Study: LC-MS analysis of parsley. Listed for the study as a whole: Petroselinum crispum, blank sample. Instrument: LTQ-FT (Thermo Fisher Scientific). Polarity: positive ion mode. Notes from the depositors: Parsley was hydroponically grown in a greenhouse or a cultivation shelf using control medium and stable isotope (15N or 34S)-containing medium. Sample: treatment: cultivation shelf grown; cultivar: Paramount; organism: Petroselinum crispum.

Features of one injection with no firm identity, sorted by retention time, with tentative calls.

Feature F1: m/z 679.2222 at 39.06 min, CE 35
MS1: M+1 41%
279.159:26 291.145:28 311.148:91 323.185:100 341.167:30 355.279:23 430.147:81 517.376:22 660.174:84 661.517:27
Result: Tentative composition C30H40NaO16+. A better scan would help confirm this. (p = 0.80).
Peaks: 279.159 C16H23O4+; 291.145 C13H23O7+; 311.148 C16H23O6+; 323.185 C18H27O5+; 430.147 C19H26O11+•

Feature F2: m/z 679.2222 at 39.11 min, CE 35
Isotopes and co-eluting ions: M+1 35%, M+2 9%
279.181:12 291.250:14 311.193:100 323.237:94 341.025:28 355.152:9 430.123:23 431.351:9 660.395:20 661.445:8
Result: Tentative composition C30H40NaO16+. A better scan would help confirm this. (p = 0.77).
Peaks: 279.181 C13H27O6+; 323.237 C23H31O+; 341.025 C15H10NaO8+; 355.152 C19H24NaO5+; 430.123 C20H23NaO9+•

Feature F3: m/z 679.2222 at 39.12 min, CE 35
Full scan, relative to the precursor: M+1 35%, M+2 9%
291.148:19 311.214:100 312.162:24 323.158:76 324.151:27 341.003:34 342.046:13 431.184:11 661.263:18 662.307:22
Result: Tentative composition C30H40NaO16+. A better scan would help confirm this. Much of the strong signal is not assigned to this ion.

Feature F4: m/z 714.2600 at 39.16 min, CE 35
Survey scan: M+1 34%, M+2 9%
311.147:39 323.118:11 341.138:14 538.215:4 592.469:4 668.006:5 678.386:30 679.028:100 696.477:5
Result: Tentative composition C32H44NO17+. Much of the strong signal is not assigned to this ion.

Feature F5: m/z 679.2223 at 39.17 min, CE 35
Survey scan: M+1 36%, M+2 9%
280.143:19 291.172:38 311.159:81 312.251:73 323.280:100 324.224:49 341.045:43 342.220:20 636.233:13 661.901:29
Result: Tentative composition C30H40NaO16+. A better scan would help confirm this. Much of the strong signal is not assigned to this ion.

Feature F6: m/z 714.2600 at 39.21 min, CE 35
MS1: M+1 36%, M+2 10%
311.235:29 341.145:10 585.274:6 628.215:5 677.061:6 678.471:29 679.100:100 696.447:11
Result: Tentative composition C32H44NO17+. Much of the strong signal is not assigned to this ion.

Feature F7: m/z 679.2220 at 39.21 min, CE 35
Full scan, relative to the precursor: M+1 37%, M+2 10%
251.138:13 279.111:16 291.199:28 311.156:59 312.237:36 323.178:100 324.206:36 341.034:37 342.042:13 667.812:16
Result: Tentative composition C30H40NaO16+. A better scan would help confirm this. (p = 0.80).
Peaks: 324.206 C20H29NaO2+•

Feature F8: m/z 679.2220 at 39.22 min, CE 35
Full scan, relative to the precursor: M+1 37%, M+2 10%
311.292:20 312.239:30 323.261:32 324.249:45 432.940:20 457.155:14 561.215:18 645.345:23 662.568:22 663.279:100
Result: Tentative composition C30H40NaO16+. A better scan would help confirm this. Much of the strong signal is not assigned to this ion.

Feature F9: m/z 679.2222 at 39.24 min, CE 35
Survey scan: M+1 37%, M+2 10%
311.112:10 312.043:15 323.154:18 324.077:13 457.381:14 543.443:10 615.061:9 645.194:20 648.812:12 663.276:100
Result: Tentative composition C30H40NaO16+. A better scan would help confirm this. Much of the strong signal is not assigned to this ion.

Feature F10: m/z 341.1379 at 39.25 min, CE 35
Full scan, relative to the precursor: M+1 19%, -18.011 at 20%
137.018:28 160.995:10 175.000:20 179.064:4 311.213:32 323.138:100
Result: Tentative composition C20H21O5+. A better scan would help confirm this. Much of the strong signal is not assigned to this ion.

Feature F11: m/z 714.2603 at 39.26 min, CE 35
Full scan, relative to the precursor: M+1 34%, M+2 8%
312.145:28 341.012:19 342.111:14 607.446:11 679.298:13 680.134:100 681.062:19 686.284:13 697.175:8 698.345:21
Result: Tentative composition C32H44NO17+. Much of the strong signal is not assigned to this ion.

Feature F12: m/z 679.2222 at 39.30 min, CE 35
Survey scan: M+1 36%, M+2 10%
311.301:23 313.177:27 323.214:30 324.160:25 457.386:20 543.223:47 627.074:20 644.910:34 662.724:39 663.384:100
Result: Tentative composition C30H40NaO16+. A better scan would help confirm this. Much of the strong signal is not assigned to this ion.

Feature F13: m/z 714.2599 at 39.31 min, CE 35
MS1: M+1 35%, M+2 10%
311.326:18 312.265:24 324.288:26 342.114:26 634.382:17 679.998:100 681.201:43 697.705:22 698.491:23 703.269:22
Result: Tentative composition C32H44NO17+. Much of the strong signal is not assigned to this ion.

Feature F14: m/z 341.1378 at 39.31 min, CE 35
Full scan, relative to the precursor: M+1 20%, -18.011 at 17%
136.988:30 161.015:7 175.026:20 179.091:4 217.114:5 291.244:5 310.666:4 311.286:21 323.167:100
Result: Tentative composition C20H21O5+. A better scan would help confirm this. Much of the strong signal is not assigned to this ion.

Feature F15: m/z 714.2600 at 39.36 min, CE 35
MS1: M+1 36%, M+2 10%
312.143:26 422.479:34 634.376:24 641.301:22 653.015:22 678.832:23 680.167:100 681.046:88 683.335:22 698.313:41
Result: Tentative composition C32H44NO17+. Much of the strong signal is not assigned to this ion.

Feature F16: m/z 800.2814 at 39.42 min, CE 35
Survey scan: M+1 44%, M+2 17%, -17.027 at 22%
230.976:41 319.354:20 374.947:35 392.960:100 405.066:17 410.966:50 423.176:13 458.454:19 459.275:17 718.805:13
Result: Tentative composition C32H50NO22+. (p = 0.57).
Peaks: 405.066 C15H17O13+; 410.966 C11H7O17+; 459.275 C27H39O6+

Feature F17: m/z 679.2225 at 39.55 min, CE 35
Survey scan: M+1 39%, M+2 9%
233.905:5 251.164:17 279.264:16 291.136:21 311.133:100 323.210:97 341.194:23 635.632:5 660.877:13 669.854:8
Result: Tentative composition C30H40NaO16+. A better scan would help confirm this. (p = 0.77).
Peaks: 251.164 C15H23O3+; 291.136 C18H20NaO2+; 311.133 C12H23O9+; 341.194 C16H30NaO6+

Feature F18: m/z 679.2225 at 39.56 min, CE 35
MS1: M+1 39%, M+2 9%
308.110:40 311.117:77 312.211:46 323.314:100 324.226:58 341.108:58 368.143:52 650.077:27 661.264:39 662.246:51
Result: Tentative composition C30H40NaO16+. A better scan would help confirm this. Much of the strong signal is not assigned to this ion.

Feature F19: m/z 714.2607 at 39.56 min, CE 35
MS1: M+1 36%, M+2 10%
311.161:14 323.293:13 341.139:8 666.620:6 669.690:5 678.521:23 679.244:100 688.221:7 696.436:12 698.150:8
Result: Tentative composition C32H44NO17+. (p = 0.57).
Peaks: 341.139 C20H21O5+; 679.244 C32H41NO15+•

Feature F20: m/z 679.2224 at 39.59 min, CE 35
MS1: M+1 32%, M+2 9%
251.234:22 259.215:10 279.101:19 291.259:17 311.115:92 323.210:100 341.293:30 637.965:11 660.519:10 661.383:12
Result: Tentative composition C30H40NaO16+. A better scan would help confirm this. Much of the strong signal is not assigned to this ion.

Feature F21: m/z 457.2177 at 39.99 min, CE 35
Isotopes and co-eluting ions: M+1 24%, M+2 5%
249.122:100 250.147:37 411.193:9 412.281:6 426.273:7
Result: Formula candidates: C21H33N2O9+ 0.19.

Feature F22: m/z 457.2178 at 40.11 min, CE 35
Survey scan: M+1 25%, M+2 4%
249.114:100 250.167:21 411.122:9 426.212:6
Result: Formula candidates: C21H33N2O9+ 0.52.

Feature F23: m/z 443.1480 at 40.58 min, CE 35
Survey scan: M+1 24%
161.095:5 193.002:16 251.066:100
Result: Unknown.

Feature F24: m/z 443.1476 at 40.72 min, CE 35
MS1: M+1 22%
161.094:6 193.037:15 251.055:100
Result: Formula candidates: C21H24N4O5P+ 0.14.

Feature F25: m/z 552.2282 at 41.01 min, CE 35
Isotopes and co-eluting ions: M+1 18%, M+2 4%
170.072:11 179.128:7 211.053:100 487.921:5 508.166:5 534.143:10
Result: Formula candidates: C23H38NO14+ 0.62. Top candidate: [M+NH4]+ of C23H34O14. If C23H38NO14+: fragment formulas: 508.166 C20H30NO14+, 179.128 C8H19O4+.

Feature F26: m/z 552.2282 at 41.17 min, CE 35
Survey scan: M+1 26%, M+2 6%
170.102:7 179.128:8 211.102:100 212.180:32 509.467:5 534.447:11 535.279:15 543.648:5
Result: Tentative composition C23H38NO14+. Much of the strong signal is not assigned to this ion.

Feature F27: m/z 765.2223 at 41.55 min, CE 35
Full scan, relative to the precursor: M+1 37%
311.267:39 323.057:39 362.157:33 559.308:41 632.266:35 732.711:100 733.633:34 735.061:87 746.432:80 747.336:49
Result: Tentative composition C33H42NaO19+. A better scan would help confirm this. Much of the strong signal is not assigned to this ion.

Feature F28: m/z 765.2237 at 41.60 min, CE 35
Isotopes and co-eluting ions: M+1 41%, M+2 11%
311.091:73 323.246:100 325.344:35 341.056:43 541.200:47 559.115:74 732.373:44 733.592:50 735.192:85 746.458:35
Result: Tentative composition C33H42NaO19+. A better scan would help confirm this. Much of the strong signal is not assigned to this ion.

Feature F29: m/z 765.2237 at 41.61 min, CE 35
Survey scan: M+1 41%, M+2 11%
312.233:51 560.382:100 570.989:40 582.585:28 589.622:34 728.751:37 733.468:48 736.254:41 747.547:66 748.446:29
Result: Tentative composition C33H42NaO19+. A better scan would help confirm this. Much of the strong signal is not assigned to this ion.

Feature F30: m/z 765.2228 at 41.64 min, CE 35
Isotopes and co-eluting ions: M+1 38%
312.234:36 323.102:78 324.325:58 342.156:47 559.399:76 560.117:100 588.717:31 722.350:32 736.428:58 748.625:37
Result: Tentative composition C33H42NaO19+. A better scan would help confirm this. Much of the strong signal is not assigned to this ion.

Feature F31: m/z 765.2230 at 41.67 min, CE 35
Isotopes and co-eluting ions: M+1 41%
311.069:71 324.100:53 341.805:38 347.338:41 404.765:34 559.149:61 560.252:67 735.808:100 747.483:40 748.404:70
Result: Tentative composition C33H42NaO19+. A better scan would help confirm this. Much of the strong signal is not assigned to this ion.

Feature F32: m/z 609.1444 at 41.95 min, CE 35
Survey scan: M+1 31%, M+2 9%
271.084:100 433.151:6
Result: Tentative composition C27H29O16+. A better scan would help confirm this.

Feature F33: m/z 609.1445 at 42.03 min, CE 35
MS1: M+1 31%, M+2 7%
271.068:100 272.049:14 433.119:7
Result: Tentative composition C27H29O16+. A better scan would help confirm this.

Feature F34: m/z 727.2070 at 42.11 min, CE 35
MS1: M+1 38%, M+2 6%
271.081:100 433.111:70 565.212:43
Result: Tentative composition C32H39O19+.
